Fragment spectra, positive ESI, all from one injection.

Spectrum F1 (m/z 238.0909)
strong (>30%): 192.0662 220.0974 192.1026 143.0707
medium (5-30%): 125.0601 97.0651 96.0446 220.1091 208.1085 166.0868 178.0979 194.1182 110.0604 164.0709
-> Low-mass fragments fit 125.0601 C7H9O2+, 110.0604 C6H8NO+, 97.0651 C6H9O+, 96.0446 C5H6NO+. Collision energy 30.

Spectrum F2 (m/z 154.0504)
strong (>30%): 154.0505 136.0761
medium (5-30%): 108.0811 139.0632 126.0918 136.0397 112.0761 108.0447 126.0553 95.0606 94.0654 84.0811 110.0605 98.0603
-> C7H8NO3+; most likely C7H7NO3 as [M+H]+. No structure assigned. Collision energy 40.

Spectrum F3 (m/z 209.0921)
strong (>30%): 209.0924 [precursor]
medium (5-30%): 123.0921 [C7H11N2+ loss of C3H2O3] 191.0459 132.0483 84.0810 [C5H10N+] 148.1125 181.0975 [C9H13N2O2+ loss of CO] 70.0654 [C4H8N+] 114.0917 191.0817 [C10H11N2O2+ loss of H2O] 163.0871 [C9H11N2O+ loss of CH2O2] 191.0704 120.0812 [C8H10N+ loss of C2H3NO3] 87.0443 [C4H7O2+]
-> C10H13N2O3+; most likely C10H12N2O3 as [M+H]+. No structure assigned. Collision energy 30.

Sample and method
Mass spectrometer: Thermo Orbitrap Exploris 480
Preparation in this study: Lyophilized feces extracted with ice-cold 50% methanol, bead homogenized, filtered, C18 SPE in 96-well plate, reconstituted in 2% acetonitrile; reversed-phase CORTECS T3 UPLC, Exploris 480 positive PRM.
Clinical group: healthy control
Material: feces
Extract: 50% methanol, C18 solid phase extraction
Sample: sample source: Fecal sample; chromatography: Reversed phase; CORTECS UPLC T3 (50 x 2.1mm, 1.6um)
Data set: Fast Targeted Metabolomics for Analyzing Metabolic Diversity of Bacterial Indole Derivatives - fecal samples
